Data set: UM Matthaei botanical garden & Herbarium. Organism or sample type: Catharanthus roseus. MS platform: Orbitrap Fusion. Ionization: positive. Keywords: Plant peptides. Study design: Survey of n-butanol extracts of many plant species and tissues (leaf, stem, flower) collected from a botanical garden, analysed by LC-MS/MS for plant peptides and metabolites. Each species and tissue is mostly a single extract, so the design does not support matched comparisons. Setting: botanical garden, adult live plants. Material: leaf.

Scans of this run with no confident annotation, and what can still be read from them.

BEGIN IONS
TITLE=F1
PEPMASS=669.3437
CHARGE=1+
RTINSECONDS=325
57.046 2
85.029 3 C4H5O2+
129.909 2
177.054 3 C10H9O3+
261.136 3 C13H17N4O2+
334.664 2
347.175 6 C22H23N2O2+
391.089 3
396.196 3 C27H26NO2+
516.228 18 C33H30N3O3+ loss of C9H15NO
548.255 23 C34H34N3O4+ loss of C8H11N
637.316 9 C41H41N4O3+ loss of CH4O
669.342 100 precursor
END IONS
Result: Likely formula C42H44N4O4 ([M+H]+, ion C42H45N4O4+). (p = 0.70).
Possible structures for C42H44N4O4 [M+H]+ (probability): CCC12C=CCN3CCC4(C(=C(C(=O)OC)C1)Nc1ccc(C5CC67c8ccccc8NC68C=CC6(C=CCN5C67)CC8C(=O)OC)cc14)C32 (in silico): 0.16; something else: 0.84

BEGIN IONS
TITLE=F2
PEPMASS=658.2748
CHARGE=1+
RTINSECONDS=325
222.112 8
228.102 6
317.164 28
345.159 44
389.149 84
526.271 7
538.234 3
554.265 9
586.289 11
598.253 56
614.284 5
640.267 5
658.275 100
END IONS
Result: Mass differences fit C2H4O2 to 598.253. Ranked ion formulas (unconfirmed): C36H40N3O9+ 0.12. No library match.

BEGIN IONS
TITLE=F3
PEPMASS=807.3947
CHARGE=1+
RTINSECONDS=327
144.081 11 C10H10N+
222.112 8 C12H16NO3+
239.153 5
267.148 30 C17H19N2O+
272.127 93 C16H18NO3+
421.211 5 C25H29N2O4+
481.232 100 C27H33N2O6+
538.271 4 C33H36N3O4+
541.254 56 C29H37N2O8+
729.361 7
747.367 7 C45H51N2O8+ loss of CH4N2O
807.395 72 precursor
END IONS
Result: Best ion formula, uncertain: C46H55N4O9+. (p = 0.58)

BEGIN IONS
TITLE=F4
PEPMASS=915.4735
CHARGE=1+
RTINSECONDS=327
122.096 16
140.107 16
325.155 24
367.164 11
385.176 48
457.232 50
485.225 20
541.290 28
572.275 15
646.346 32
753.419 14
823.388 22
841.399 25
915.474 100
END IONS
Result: Best ion formula, uncertain: C45H72NO18+. The selected precursor is its M+1 isotope peak. (p = 0.71)

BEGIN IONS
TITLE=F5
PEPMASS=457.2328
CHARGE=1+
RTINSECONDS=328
162.091 3 C10H12NO+
188.107 61 C12H14NO+
222.112 3 C12H16NO3+
365.182 3
397.212 61 C23H29N2O4+ loss of C2H4O2
411.361 7
439.219 6
457.233 100 precursor
END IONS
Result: [M+H]+ of C25H32N2O6, probably Vindoline, CCC12C=CCN3CCC4(c5ccc(OC)cc5N(C)C4C(O)(C(=O)OC)C1OC(C)=O)C32. (p = 0.79).
Possible structures for C25H32N2O6 [M+H]+ (probability): Vindoline, CCC12C=CCN3CCC4(c5ccc(OC)cc5N(C)C4C(O)(C(=O)OC)C1OC(C)=O)C32: 0.79; CCC12C=CCN3CCC4(c5cc(C)c(OC)cc5NC4C(O)(C(=O)OC)C1OC(C)=O)C32: 0.07; something else: 0.14

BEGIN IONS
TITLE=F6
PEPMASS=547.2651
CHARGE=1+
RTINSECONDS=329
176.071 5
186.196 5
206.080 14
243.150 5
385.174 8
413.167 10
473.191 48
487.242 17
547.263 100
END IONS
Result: Ranked ion formulas (unconfirmed): C28H39N2O9+ 0.34. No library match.

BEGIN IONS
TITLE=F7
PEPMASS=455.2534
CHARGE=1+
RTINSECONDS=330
144.081 35 C10H10N+
145.084 13
184.075 14 C12H10NO+
229.105 13
290.117 17
294.148 14 C19H20NO2+ loss of C7H15NO3
335.174 18 C21H23N2O2+ loss of C5H12O3
336.176 15 C25H22N+ loss of CH13NO5
337.181 31 C22H25O3+ loss of C4H10N2O2
363.170 29
381.182 17 C22H25N2O4+ loss of C4H10O
387.189 26
423.190 20
437.243 100 C26H33N2O4+ loss of H2O
END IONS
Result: Best ion formula, uncertain: C26H35N2O5+. (p = 0.60).
Possible structures for C26H34N2O5 [M+H]+ (probability): CCOC(=O)C1(C(=O)OCC)COC23c4[nH]c5ccccc5c4CCN2CCCC3(CC)C1: 0.20; something else: 0.80

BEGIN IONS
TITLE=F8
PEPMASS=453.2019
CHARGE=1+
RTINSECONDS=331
93.070 8 C7H9+
100.039 4 C4H6NO2+
144.081 67 C10H10N+
150.055 10 C8H8NO2+
165.091 12 C10H13O2+
214.085 5 C13H12NO2+
225.102 8 C14H13N2O+
228.102 36 C14H14NO2+
243.112 18 C14H15N2O2+
260.090 5
271.107 6 C15H15N2O3+ loss of C10H14O3
308.164 8 C20H22NO2+ loss of C5H7NO4
335.175 55 C21H23N2O2+ loss of C4H6O4
453.200 100 precursor
END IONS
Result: Likely formula C25H28N2O6 ([M+H]+, ion C25H29N2O6+). (p = 0.84)

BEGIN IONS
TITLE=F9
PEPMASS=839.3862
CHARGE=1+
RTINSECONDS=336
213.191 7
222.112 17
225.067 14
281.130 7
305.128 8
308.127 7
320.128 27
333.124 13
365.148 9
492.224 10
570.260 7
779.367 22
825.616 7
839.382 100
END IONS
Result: Mass differences fit C2H4O2 to 779.367. No formula scored well. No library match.

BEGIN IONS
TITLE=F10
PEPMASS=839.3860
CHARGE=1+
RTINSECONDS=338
222.112 15 C12H16NO3+
225.065 11
257.091 7 C14H13N2O3+
305.128 8 C19H17N2O2+
320.128 19 C20H18NO3+
333.123 7 C20H17N2O3+
338.137 8
365.156 7
439.232 7 C23H35O8+
520.222 7 C32H30N3O4+
552.244 10 C27H38NO11+
761.349 10 C41H51N3O11+•
779.367 20 C44H51N4O9+ loss of C2H4O2
839.386 100 precursor
END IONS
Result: Likely formula C46H54N4O11 ([M+H]+, ion C46H55N4O11+). (p = 0.76)

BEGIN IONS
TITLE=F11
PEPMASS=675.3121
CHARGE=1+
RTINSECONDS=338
178.086 6 C10H12NO2+
204.102 72 C12H14NO2+
216.167 3
222.112 6
230.217 3
325.190 5
365.187 5
395.195 11
406.185 75
413.205 19
472.221 11
473.228 8
615.290 55 C31H40N6NaO6+ loss of C2H4O2
675.311 100 precursor
END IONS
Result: Best ion formula, uncertain: C33H44N6NaO8+. Another ion of the same compound would help confirm this. (p = 0.69)

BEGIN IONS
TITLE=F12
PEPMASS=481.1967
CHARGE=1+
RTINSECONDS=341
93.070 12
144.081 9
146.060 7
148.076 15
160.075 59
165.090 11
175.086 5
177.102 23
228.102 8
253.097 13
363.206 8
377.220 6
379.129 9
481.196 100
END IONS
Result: Fragments with one fitting formula: 144.081 C10H10N+, 93.070 C7H9+. Ranked ion formulas (unconfirmed): C26H29N2O7+ 0.48. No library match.

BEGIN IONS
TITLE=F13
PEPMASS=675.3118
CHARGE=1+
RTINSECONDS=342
85.020 4
93.051 4
141.904 5
204.102 21 C12H14NO2+
212.265 6
222.112 6 C12H16NO3+
343.736 5
406.185 100
615.291 48 C31H40N6NaO6+ loss of C2H4O2
657.301 6 C33H42N6NaO7+ loss of H2O
675.310 93 precursor
END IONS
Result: Best ion formula, uncertain: C33H44N6NaO8+. Another ion of the same compound would help confirm this. (p = 0.84)

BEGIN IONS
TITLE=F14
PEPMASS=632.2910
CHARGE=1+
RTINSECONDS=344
124.076 22
152.070 16 C8H10NO2+
165.054 12 C9H9O3+
170.081 5 C8H12NO3+
226.143 7 C12H20NO3+
244.154 100 C12H22NO4+
288.180 5 C14H26NO5+
368.170 6 C18H26NO7+
438.211 7
470.238 21 C23H36NO9+ loss of C6H10O5
632.290 33 precursor
END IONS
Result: Best ion formula, uncertain: C29H46NO14+. A better scan would help confirm this. (p = 0.72)

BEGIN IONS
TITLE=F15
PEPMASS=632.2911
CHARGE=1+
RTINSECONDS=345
124.076 23
152.071 12 C8H10NO2+
165.054 11 C9H9O3+
170.081 6 C8H12NO3+
226.144 7 C12H20NO3+
244.154 100 C12H22NO4+
288.181 5 C14H26NO5+
368.169 6
400.194 5
438.211 10 C22H32NO8+ loss of C7H14O6
452.228 5 C23H34NO8+ loss of C6H12O6
470.237 22
632.290 35 precursor
END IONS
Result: Ion formula C29H46NO14+; adduct and structure open. Likely class: Prenol lipids. A better scan would help confirm this. (p = 0.90)

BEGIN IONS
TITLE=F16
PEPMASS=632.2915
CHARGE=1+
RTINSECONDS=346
117.113 4
124.076 21
142.087 4
152.070 10 C8H10NO2+
165.054 9 C9H9O3+
170.081 7 C8H12NO3+
226.143 5 C12H20NO3+
244.154 100 C12H22NO4+
368.170 5 C18H26NO7+
438.210 5
470.239 20 C23H36NO9+ loss of C6H10O5
632.290 33 precursor
END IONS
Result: Best ion formula, uncertain: C29H46NO14+. A better scan would help confirm this. (p = 0.82)

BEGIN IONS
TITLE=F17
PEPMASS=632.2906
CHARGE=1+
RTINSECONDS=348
124.076 20
142.086 7
152.070 13 C8H10NO2+
165.054 10 C9H9O3+
226.143 9 C12H20NO3+
244.154 100 C12H22NO4+
262.165 8 C12H24NO5+
288.179 6
368.167 7
438.212 6 C22H32NO8+ loss of C7H14O6
470.237 23
632.290 38 precursor
END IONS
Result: Best ion formula, uncertain: C29H46NO14+. A better scan would help confirm this. (p = 0.74)

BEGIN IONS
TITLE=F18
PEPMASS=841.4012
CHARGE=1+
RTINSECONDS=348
144.080 5 C10H10N+
167.070 6 C9H11O3+
194.081 3 C10H12NO3+
222.112 7 C12H16NO3+
297.159 6 C18H21N2O2+
313.071 3 C17H13O6+
357.180 17 C20H25N2O4+
512.255 4 C31H34N3O4+
572.274 46 C33H38N3O6+
749.354 2 C43H49N4O8+ loss of C3H8O3
781.380 25 C44H53N4O9+ loss of C2H4O2
841.400 100 precursor
END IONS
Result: Tentatively CCC(=O)C(O)C1CN(C=O)CCc2c([nH]c3ccccc23)C(C(=O)OC)(c2cc3c(cc2OC)N(C)C2C(O)(C(=O)OC)C(OC(C)=O)C4(CC)C=CCN5CCC32C54)C1 or a related isomer (C46H56N4O11, [M+H]+). (p = 0.52).
Possible structures for C46H56N4O11 [M+H]+ (probability): CCC(=O)C(O)C1CN(C=O)CCc2c([nH]c3ccccc23)C(C(=O)OC)(c2cc3c(cc2OC)N(C)C2C(O)(C(=O)OC)C(OC(C)=O)C4(CC)C=CCN5CCC32C54)C1: 0.33; CCC1(O)CC2CC(C(=O)OC)(c3cc4c(cc3OC)N(C=O)C3C(O)(C(=O)OC)C(OC(C)=O)C5(CC)C=CCN6CCC43C65)c3[nH]c4ccccc4c3CC[N+]([O-])(C2)C1: 0.05; CCC1(O)CN2CCc3c([nH]c4ccccc34)C(C(=O)OC)(c3cc4c(cc3OC)N(C=O)C3C(O)(C(=O)OC)C(OC(C)=O)C5(CC)C=CCN6CCC43C65)CC(C2)C1O: 0.04; CCC(O)CC1CN(C=O)CCc2c([nH]c3ccccc23)C(C(=O)OC)(c2cc3c(cc2OC)N(C=O)C2C(O)(C(=O)OC)C(OC(C)=O)C4(CC)C=CCN5CCC32C54)C1: 0.03; something else: 0.55

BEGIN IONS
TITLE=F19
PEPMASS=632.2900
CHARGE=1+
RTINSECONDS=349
124.076 16
128.070 6
142.086 5
152.071 11 C8H10NO2+
165.055 8 C9H9O3+
170.080 5
184.133 13 C10H18NO2+
202.143 7 C10H20NO3+
226.143 7 C12H20NO3+
244.154 100 C12H22NO4+
400.197 5 C19H30NO8+
438.208 5
470.237 19 C23H36NO9+ loss of C6H10O5
632.291 31 precursor
END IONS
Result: Best ion formula, uncertain: C29H46NO14+. A better scan would help confirm this. (p = 0.58)

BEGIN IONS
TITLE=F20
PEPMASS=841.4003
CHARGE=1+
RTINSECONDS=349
90.891 3
100.073 4
144.081 7 C10H10N+
167.070 6 C9H11O3+
222.111 6 C10H14N4O2+•
282.762 4
313.071 18
357.180 19 C20H25N2O4+
387.143 7 C21H23O7+
512.250 4 C25H38NO10+
572.275 49 C33H38N3O6+
781.382 20 C44H53N4O9+ loss of C2H4O2
841.399 100 precursor
END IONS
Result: Tentatively CCC(=O)C(O)C1CN(C=O)CCc2c([nH]c3ccccc23)C(C(=O)OC)(c2cc3c(cc2OC)N(C)C2C(O)(C(=O)OC)C(OC(C)=O)C4(CC)C=CCN5CCC32C54)C1 or a related isomer (C46H56N4O11, [M+H]+). (p = 0.52).
Possible structures for C46H56N4O11 [M+H]+ (probability): CCC(=O)C(O)C1CN(C=O)CCc2c([nH]c3ccccc23)C(C(=O)OC)(c2cc3c(cc2OC)N(C)C2C(O)(C(=O)OC)C(OC(C)=O)C4(CC)C=CCN5CCC32C54)C1: 0.33; CCC1(O)CC2CC(C(=O)OC)(c3cc4c(cc3OC)N(C=O)C3C(O)(C(=O)OC)C(OC(C)=O)C5(CC)C=CCN6CCC43C65)c3[nH]c4ccccc4c3CC[N+]([O-])(C2)C1: 0.05; CCC1(O)CN2CCc3c([nH]c4ccccc34)C(C(=O)OC)(c3cc4c(cc3OC)N(C=O)C3C(O)(C(=O)OC)C(OC(C)=O)C5(CC)C=CCN6CCC43C65)CC(C2)C1O: 0.04; CCC(O)CC1CN(C=O)CCc2c([nH]c3ccccc23)C(C(=O)OC)(c2cc3c(cc2OC)N(C=O)C2C(O)(C(=O)OC)C(OC(C)=O)C4(CC)C=CCN5CCC32C54)C1: 0.03; something else: 0.55

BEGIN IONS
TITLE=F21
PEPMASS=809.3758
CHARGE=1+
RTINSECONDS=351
122.096 7 C8H12N+
188.106 7 C12H14NO+
222.113 12 C12H16NO3+
251.117 11 C16H15N2O+
258.112 26 C15H16NO3+
260.128 20 C15H18NO3+
269.129 13 C16H17N2O2+
415.378 6
467.220 11
496.254 8 C25H38NO9+
522.237 6
540.252 20
749.348 13 C44H49N2O9+ loss of CH4N2O
809.375 100 precursor
END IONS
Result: Best ion formula, uncertain: C45H53N4O10+. (p = 0.73).
Possible structures for C45H52N4O10 [M+H]+ (probability): CCC12CN3CCC45C(=Nc6c(O)cccc64)C(C(=O)OC)(c4cc6c(cc4OC)NC4C(O)(C(=O)OC)C(OC(C)=O)C7(CC)C=CCN8CCC64C87)CC(C1O2)C35 (in silico): 0.07; CCC12CN3CCC45C(=Nc6ccccc64)C(C(=O)OC)(c4cc6c(cc4OC)NC4C(O)(C(=O)OC)C(OC(C)=O)C7(CC)C8OC8CN8CCC64C87)CC(C1O2)C35 (in silico): 0.03; something else: 0.90

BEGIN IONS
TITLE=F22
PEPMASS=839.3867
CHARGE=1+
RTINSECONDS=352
222.112 15 C12H16NO3+
225.066 10 C13H9N2O2+
237.066 6 C14H9N2O2+
308.128 7 C19H18NO3+
312.124 6 C18H18NO4+
320.128 26 C20H18NO3+
333.122 9 C20H17N2O3+
351.132 6
365.148 11
480.503 6
705.420 5
761.353 18 C44H49N4O8+ loss of C2H6O3
779.364 18 C44H51N4O9+ loss of C2H4O2
839.382 100 precursor
END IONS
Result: Likely formula C46H54N4O11 ([M+H]+, ion C46H55N4O11+). (p = 0.72)

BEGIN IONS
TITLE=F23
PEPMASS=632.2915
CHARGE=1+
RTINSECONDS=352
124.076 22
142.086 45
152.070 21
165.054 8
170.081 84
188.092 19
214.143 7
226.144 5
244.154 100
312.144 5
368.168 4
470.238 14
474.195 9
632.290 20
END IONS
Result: Mass differences fit C6H10O5 to 470.238. Ranked ion formulas (unconfirmed): C29H46NO14+ 0.82. Assuming C29H46NO14+: peaks explained: 474.195 C21H32NO11+, 470.238 C23H36NO9+, 312.144 C15H22NO6+, 244.154 C12H22NO4+, 226.144 C12H20NO3+, 214.143 C11H20NO3+, 188.092 C8H14NO4+, 170.081 C8H12NO3+, 165.054 C9H9O3+, 152.070 C8H10NO2+. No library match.

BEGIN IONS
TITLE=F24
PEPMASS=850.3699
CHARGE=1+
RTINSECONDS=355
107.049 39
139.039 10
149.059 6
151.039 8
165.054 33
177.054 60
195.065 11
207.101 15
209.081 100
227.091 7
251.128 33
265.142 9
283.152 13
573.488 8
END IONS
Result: Fragments with one fitting formula: 107.049 C7H7O+. No formula scored well. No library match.

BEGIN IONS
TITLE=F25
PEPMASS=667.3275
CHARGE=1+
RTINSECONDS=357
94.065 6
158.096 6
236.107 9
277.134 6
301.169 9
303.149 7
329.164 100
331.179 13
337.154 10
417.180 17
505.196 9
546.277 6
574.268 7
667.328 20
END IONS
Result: Best ion formula, uncertain: C32H52NaO13+. A better scan would help confirm this. Much of the strong signal is not assigned to this ion.

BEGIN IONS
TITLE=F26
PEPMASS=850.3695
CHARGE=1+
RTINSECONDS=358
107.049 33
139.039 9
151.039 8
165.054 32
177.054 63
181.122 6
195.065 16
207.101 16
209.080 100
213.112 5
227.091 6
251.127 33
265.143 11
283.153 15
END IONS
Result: Fragments with one fitting formula: 107.049 C7H7O+. No formula scored well. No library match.

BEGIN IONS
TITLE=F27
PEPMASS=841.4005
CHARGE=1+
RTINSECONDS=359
144.081 24 C10H10N+
281.165 16 C18H21N2O+
309.159 7 C19H21N2O2+
337.154 4 C20H21N2O3+
341.185 100 C20H25N2O3+
369.180 5 C21H25N2O4+
387.106 7
496.260 5 C31H34N3O3+
556.279 8 C33H38N3O5+
781.378 5 C44H53N4O9+ loss of C2H4O2
841.400 29 precursor
END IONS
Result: Likely formula C46H56N4O11 ([M+H]+, ion C46H57N4O11+). A better scan would help confirm this. (p = 0.85).
Possible structures for C46H56N4O11 [M+H]+ (probability): CCC(=O)C(O)C1CN(C=O)CCc2c([nH]c3ccccc23)C(C(=O)OC)(c2cc3c(cc2OC)N(C)C2C(O)(C(=O)OC)C(OC(C)=O)C4(CC)C=CCN5CCC32C54)C1: 0.26; CCC1(O)CC2CC(C(=O)OC)(c3cc4c(cc3OC)N(C=O)C3C(O)(C(=O)OC)C(OC(C)=O)C5(CC)C=CCN6CCC43C65)c3[nH]c4ccccc4c3CC[N+]([O-])(C2)C1: 0.04; CCC1(O)CN2CCc3c([nH]c4ccccc34)C(C(=O)OC)(c3cc4c(cc3OC)N(C=O)C3C(O)(C(=O)OC)C(OC(C)=O)C5(CC)C=CCN6CCC43C65)CC(C2)C1O: 0.03; CCC(O)CC1CN(C=O)CCc2c([nH]c3ccccc23)C(C(=O)OC)(c2cc3c(cc2OC)N(C=O)C2C(O)(C(=O)OC)C(OC(C)=O)C4(CC)C=CCN5CCC32C54)C1: 0.03; something else: 0.64

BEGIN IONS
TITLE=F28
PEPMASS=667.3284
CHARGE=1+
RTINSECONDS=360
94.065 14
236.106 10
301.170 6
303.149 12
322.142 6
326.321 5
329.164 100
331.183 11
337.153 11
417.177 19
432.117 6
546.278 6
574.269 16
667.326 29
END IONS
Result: Best ion formula, uncertain: C32H52NaO13+. A better scan would help confirm this. Much of the strong signal is not assigned to this ion.

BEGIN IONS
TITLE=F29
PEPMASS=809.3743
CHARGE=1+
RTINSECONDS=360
61.089 5
182.151 7
195.843 6
209.211 6
211.787 6
258.113 11 C15H16NO3+
275.209 7
293.127 12 C18H17N2O2+
353.149 15 C20H21N2O4+
360.070 8
540.243 12
749.351 22
809.373 100 precursor
END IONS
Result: Likely formula C45H52N4O10 ([M+H]+, ion C45H53N4O10+). A better scan would help confirm this. (p = 0.86)
